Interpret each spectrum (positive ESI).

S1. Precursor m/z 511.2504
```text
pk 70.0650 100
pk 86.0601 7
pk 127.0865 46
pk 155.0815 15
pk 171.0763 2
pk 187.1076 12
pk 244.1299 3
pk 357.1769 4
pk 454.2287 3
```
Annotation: [M+H]+ of C22H34N6O8; a weak lead is CC(NC(=O)C1CCCN1C(=O)CNC(=O)C1CC(O)CN1C(=O)C1CCCN1C(=O)CN)C(=O)O or something close to it. Class: Polypeptides. (p = 0.54). RT = 9.9 min CE 50.
Annotated peaks: 70.0650 = C4H8N+ | 86.0601 = C4H8NO+ | 127.0865 = C6H11N2O+ | 155.0815 = C7H11N2O2+ | 187.1076 = C8H15N2O3+
Ranked candidates for C22H34N6O8 [M+H]+: CC(NC(=O)C1CCCN1C(=O)CNC(=O)C1CC(O)CN1C(=O)C1CCCN1C(=O)CN)C(=O)O: 54% | other: 46%

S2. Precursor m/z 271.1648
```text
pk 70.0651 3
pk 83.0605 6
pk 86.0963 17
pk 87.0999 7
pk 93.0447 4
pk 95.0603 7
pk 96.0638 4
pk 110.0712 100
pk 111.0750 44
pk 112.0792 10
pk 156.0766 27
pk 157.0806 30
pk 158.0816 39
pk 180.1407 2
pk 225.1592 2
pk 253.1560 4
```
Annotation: Best ion formula, uncertain: C13H23N2O4+. This spectrum alone may not be enough to confirm it. RT = 9.9 min CE 50.

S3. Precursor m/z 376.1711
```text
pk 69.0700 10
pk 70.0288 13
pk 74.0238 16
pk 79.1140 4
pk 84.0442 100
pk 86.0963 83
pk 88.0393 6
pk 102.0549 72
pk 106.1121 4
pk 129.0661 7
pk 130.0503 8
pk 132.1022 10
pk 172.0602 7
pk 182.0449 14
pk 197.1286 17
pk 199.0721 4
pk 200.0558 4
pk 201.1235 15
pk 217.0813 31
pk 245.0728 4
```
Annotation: [M+H]+ of C15H25N3O8; a weak lead is Leu-Glu-Asp, CC(C)CC(N)C(=O)NC(CCC(=O)O)C(=O)NC(CC(=O)O)C(=O)O or something close to it. Class: Polypeptides. (p = 0.51). RT = 10.0 min CE 50.
Annotated peaks: 69.0700 = C5H9+ | 70.0288 = C3H4NO+ | 74.0238 = C2H4NO2+ | 84.0442 = C4H6NO+ | 86.0963 = C5H12N+ | 88.0393 = C3H6NO2+ | 102.0549 = C4H8NO2+ | 129.0661 = C5H9N2O2+ | 130.0503 = C5H8NO3+ | 132.1022 = C6H14NO2+ | 172.0602 = C7H10NO4+ | 182.0449 = C8H8NO4+ | 197.1286 = C10H17N2O2+ | 199.0721 = C8H11N2O4+ | 200.0558 = C8H10NO5+ | 201.1235 = C9H17N2O3+ | 217.0813 = C8H13N2O5+

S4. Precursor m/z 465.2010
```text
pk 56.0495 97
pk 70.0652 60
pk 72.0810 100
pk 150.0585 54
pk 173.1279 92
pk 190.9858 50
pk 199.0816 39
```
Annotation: The ion is C18H33N4O8S+. A better scan would help confirm this. (p = 0.98). RT = 10.0 min CE 50.
Annotated peaks: 56.0495 = C3H6N+ | 70.0652 = C4H8N+ | 72.0810 = C4H10N+ | 150.0585 = C5H12NO2S+ | 173.1279 = C8H17N2O2+ | 190.9858 = C2H7O8S+

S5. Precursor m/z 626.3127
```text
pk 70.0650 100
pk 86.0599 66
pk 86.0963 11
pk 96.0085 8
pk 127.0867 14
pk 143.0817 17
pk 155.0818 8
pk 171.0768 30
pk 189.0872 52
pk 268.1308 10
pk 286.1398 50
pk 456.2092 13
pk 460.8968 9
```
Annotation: C27H44N7O10+; most likely C27H43N7O10 as [M+H]+. No structure assigned. Class: Polypeptides. (p = 0.85). RT = 10.0 min CE 50.
Annotated peaks: 70.0650 = C4H8N+ | 86.0599 = C4H8NO+ | 86.0963 = C5H12N+ | 96.0085 = C4H2NO2+ | 127.0867 = C6H11N2O+ | 143.0817 = C6H11N2O2+ | 155.0818 = C7H11N2O2+ | 171.0768 = C7H11N2O3+ | 268.1308 = C13H14N7+ | 286.1398 = C12H20N3O5+ | 456.2092 = C19H30N5O8+

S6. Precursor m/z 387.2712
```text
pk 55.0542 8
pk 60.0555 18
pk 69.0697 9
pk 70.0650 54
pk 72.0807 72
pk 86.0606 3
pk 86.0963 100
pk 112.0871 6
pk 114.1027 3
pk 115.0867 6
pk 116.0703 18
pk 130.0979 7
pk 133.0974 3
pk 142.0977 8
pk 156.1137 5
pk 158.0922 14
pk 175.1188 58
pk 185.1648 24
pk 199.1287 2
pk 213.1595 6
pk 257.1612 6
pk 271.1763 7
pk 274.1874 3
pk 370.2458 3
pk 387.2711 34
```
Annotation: [M+H]+ of C17H34N6O4; a weak lead is VIR, CCC(C)C(NC(=O)C(N)C(C)C)C(=O)NC(CCCN=C(N)N)C(=O)O or something close to it. (p = 0.52). RT = 10.0 min CE 50.
Annotated peaks: 55.0542 = C4H7+ | 69.0697 = C5H9+ | 70.0650 = C4H8N+ | 72.0807 = C4H10N+ | 86.0963 = C5H12N+ | 112.0871 = C5H10N3+ | 115.0867 = C5H11N2O+ | 116.0703 = C5H10NO2+ | 130.0979 = C5H12N3O+ | 142.0977 = C6H12N3O+ | 156.1137 = C7H14N3O+ | 158.0922 = C6H12N3O2+ | 175.1188 = C6H15N4O2+ | 185.1648 = C10H21N2O+ | 213.1595 = C11H21N2O2+ | 257.1612 = C11H21N4O3+ | 271.1763 = C12H23N4O3+ | 387.2711 = precursor
Ranked candidates for C17H34N6O4 [M+H]+: VIR, CCC(C)C(NC(=O)C(N)C(C)C)C(=O)NC(CCCN=C(N)N)C(=O)O: 18% | valylleucylarginine, CC(C)CC(NC(=O)C(N)C(C)C)C(=O)NC(CCCN=C(N)N)C(=O)O: 10% | other: 72%

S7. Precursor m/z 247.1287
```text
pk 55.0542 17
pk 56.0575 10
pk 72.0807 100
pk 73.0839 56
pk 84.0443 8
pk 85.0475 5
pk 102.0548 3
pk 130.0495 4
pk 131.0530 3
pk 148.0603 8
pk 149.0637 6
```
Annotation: [M+H]+ of C10H18N2O5; a weak lead is Val-Glu, CC(C)C(N)C(=O)NC(CCC(=O)O)C(=O)O or something close to it. Class: Carboxylic acids and derivatives. (p = 0.54). RT = 10.0 min CE 50.
Annotated peaks: 55.0542 = C4H7+ | 72.0807 = C4H10N+ | 84.0443 = C4H6NO+ | 148.0603 = C5H10NO4+
Ranked candidates for C10H18N2O5 [M+H]+: Val-Glu, CC(C)C(N)C(=O)NC(CCC(=O)O)C(=O)O: 38% | other: 62%

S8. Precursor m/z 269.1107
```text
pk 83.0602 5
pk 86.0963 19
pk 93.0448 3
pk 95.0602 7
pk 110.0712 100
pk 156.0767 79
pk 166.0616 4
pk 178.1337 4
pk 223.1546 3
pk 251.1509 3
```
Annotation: The ion is C10H18N2NaO5+. Another ion of the same compound would help confirm this. The spectrum may be mixed. RT = 10.0 min CE 50.

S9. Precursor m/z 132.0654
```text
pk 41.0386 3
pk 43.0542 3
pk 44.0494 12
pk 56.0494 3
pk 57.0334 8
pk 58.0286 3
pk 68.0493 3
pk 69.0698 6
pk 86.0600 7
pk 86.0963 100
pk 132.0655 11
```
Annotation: The ion is C5H10NO3+. Much of the strong signal is not assigned to this ion. The spectrum may be mixed. RT = 10.0 min CE 50.

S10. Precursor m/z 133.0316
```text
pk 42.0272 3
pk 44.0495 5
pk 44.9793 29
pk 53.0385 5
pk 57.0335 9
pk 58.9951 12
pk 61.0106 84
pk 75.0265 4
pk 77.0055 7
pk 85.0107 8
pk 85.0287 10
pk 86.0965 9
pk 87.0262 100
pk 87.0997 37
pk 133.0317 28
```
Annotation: C5H9O2S+; most likely C5H8O2S as [M+H]+. No structure assigned. (p = 0.73). RT = 10.0 min CE 50.
Annotated peaks: 44.9793 = CHS+ | 53.0385 = C4H5+ | 57.0335 = C3H5O+ | 58.9951 = C2H3S+ | 61.0106 = C2H5S+ | 75.0265 = C3H7S+ | 77.0055 = C2H5OS+ | 85.0107 = C4H5S+ | 85.0287 = C4H5O2+ | 87.0262 = C4H7S+ | 133.0317 = precursor
Ranked candidates for C5H8O2S [M+H]+: 3-methylsulfanyloxolan-2-one, CSC1CCOC1=O: 19% | other: 81%

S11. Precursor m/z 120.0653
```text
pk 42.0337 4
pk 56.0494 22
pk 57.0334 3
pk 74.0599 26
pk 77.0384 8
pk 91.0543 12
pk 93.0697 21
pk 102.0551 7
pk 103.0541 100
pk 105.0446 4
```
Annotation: The ion is C4H10NO3+. RT = 10.0 min CE 50.

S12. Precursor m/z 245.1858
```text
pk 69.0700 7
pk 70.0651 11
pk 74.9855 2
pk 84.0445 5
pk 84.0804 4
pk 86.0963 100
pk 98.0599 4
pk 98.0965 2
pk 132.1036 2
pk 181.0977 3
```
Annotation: [M+H]+ of C12H24N2O3; a weak lead is H-Leu-Ile-OH, CCC(C)C(NC(=O)C(N)CC(C)C)C(=O)O or something close to it. Class: Carboxylic acids and derivatives. (p = 0.57). RT = 10.0 min CE 50.
Annotated peaks: 69.0700 = C5H9+ | 70.0651 = C4H8N+ | 84.0445 = C4H6NO+ | 84.0804 = C5H10N+ | 86.0963 = C5H12N+

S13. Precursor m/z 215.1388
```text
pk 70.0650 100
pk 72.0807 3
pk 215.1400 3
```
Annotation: Likely H-Pro-Val-OH, CC(C)C(NC(=O)C1CCCN1)C(=O)O or a close isomer (C10H18N2O3, [M+H]+). Class: Carboxylic acids and derivatives. (p = 0.78). RT = 10.0 min CE 50.
Annotated peaks: 70.0650 = C4H8N+ | 215.1400 = precursor
Ranked candidates for C10H18N2O3 [M+H]+: H-Pro-Val-OH, CC(C)C(NC(=O)C1CCCN1)C(=O)O: 78% | other: 22%

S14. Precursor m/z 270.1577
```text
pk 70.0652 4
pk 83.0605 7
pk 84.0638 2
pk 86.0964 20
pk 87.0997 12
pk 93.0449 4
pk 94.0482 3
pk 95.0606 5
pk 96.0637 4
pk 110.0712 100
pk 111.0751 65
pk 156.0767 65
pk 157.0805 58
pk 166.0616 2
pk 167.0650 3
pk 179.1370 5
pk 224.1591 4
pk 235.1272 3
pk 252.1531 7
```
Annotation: Low-mass fragments fit 156.0767 C6H10N3O2+, 110.0712 C5H8N3+, 95.0606 C5H7N2+, 86.0964 C5H12N+, 83.0605 C4H7N2+. Often a marker: 110.0712 (histidine immonium), 86.0964 (leucine or isoleucine immonium); isomers are possible. No confident formula. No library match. The spectrum may be mixed. RT = 10.0 min CE 50.

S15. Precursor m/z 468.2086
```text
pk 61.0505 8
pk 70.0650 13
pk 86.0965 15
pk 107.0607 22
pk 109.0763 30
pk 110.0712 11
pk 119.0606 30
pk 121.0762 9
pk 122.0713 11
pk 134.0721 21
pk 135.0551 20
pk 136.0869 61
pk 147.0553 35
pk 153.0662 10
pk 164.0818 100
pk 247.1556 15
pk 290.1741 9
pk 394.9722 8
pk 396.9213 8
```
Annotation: Formula candidates: C20H30N5O8+, score 0.56. If right, neutral C20H29N5O8, [M+H]+. Under C20H30N5O8+: fragment formulas: 290.1741 C17H24NO3+, 247.1556 C13H19N4O+, 164.0818 C8H10N3O+, 153.0662 C7H9N2O2+, 147.0553 C8H7N2O+, 136.0869 C7H10N3+, 135.0551 C7H7N2O+, 134.0721 C7H8N3+, 122.0713 C6H8N3+, 121.0762 C7H9N2+, 119.0606 C7H7N2+, 110.0712 C5H8N3+, 109.0763 C6H9N2+, 107.0607 C6H7N2+, 86.0965 C5H12N+, 70.0650 C4H8N+. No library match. RT = 10.0 min CE 50.

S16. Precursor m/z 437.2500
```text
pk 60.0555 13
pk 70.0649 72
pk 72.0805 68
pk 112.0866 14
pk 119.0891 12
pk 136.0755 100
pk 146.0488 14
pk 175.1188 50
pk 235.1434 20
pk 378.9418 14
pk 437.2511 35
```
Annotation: [M+H]+ of C20H32N6O5; a weak lead is Tyr-Val-Arg, CC(C)C(NC(=O)C(N)Cc1ccc(O)cc1)C(=O)NC(CCCN=C(N)N)C(=O)O or something close to it. Class: Polypeptides. (p = 0.51). RT = 10.0 min CE 50.
Annotated peaks: 70.0649 = C4H8N+ | 72.0805 = C4H10N+ | 112.0866 = C5H10N3+ | 136.0755 = C8H10NO+ | 175.1188 = C6H15N4O2+ | 235.1434 = C13H19N2O2+ | 437.2511 = precursor
Ranked candidates for C20H32N6O5 [M+H]+: Tyr-Val-Arg, CC(C)C(NC(=O)C(N)Cc1ccc(O)cc1)C(=O)NC(CCCN=C(N)N)C(=O)O: 24% | other: 76%

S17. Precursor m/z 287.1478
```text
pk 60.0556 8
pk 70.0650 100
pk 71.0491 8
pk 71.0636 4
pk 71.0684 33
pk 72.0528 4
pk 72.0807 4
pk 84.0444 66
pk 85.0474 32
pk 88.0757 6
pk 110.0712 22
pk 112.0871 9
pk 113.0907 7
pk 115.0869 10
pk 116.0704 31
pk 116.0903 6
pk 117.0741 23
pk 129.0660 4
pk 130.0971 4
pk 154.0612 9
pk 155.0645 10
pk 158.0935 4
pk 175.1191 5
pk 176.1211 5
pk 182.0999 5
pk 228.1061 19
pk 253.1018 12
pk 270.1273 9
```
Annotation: Low-mass fragments fit 154.0612 C6H8N3O2+, 116.0704 C5H10NO2+, 115.0869 C5H11N2O+, 112.0871 C5H10N3+, 110.0712 C5H8N3+, 88.0757 C4H10NO+, 84.0444 C4H6NO+, 71.0491 C4H7O+, 70.0650 C4H8N+. Often a marker: 110.0712 (histidine immonium), 84.0444 (glutamate or glutamine fragment), 70.0650 (proline immonium); isomers are possible. No confident formula. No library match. The spectrum may be mixed. RT = 10.0 min CE 50.

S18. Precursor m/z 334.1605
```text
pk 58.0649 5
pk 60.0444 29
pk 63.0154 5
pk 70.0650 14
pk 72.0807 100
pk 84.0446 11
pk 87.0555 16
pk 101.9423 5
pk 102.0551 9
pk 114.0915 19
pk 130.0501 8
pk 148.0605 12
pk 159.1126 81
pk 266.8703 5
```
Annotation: [M+H]+ of C13H23N3O7; a weak lead is Ser-Val-Glu, CC(C)C(NC(=O)C(N)CO)C(=O)NC(CCC(=O)O)C(=O)O or something close to it. (p = 0.58). RT = 10.0 min CE 50.
Annotated peaks: 58.0649 = C3H8N+ | 60.0444 = C2H6NO+ | 70.0650 = C4H8N+ | 72.0807 = C4H10N+ | 84.0446 = C4H6NO+ | 87.0555 = C3H7N2O+ | 102.0551 = C4H8NO2+ | 114.0915 = C6H12NO+ | 130.0501 = C5H8NO3+ | 148.0605 = C5H10NO4+ | 159.1126 = C7H15N2O2+
Ranked candidates for C13H23N3O7 [M+H]+: Ser-Val-Glu, CC(C)C(NC(=O)C(N)CO)C(=O)NC(CCC(=O)O)C(=O)O: 58% | other: 42%

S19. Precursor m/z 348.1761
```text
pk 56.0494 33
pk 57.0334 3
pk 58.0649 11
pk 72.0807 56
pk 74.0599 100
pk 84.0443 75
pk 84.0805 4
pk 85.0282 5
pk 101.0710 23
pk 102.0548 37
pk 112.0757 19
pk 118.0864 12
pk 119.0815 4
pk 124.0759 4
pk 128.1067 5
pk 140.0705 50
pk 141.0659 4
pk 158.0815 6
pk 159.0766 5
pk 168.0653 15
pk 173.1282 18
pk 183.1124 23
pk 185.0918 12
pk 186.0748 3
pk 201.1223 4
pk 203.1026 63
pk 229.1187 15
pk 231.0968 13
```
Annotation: [M+H]+ of C14H25N3O7; a weak lead is Thr-Val-Glu, CC(C)C(NC(=O)C(N)C(C)O)C(=O)NC(CCC(=O)O)C(=O)O or something close to it. (p = 0.52). RT = 10.0 min CE 50.
Annotated peaks: 56.0494 = C3H6N+ | 58.0649 = C3H8N+ | 72.0807 = C4H10N+ | 74.0599 = C3H8NO+ | 84.0443 = C4H6NO+ | 85.0282 = C4H5O2+ | 101.0710 = C4H9N2O+ | 102.0548 = C4H8NO2+ | 112.0757 = C6H10NO+ | 118.0864 = C5H12NO2+ | 124.0759 = C7H10NO+ | 128.1067 = C7H14NO+ | 140.0705 = C7H10NO2+ | 158.0815 = C7H12NO3+ | 159.0766 = C6H11N2O3+ | 168.0653 = C8H10NO3+ | 173.1282 = C8H17N2O2+ | 183.1124 = C9H15N2O2+ | 185.0918 = C8H13N2O3+ | 203.1026 = C8H15N2O4+ | 229.1187 = C10H17N2O4+ | 231.0968 = C9H15N2O5+
Ranked candidates for C14H25N3O7 [M+H]+: Thr-Val-Glu, CC(C)C(NC(=O)C(N)C(C)O)C(=O)NC(CCC(=O)O)C(=O)O: 43% | other: 57%

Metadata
Organism or sample type: Escherichia coli
MS platform: Thermo Orbitrap Exploris 240
Dose: 4x MIC
Strain: clinical isolate
Time: 2 h
Material: culture supernatant
Title: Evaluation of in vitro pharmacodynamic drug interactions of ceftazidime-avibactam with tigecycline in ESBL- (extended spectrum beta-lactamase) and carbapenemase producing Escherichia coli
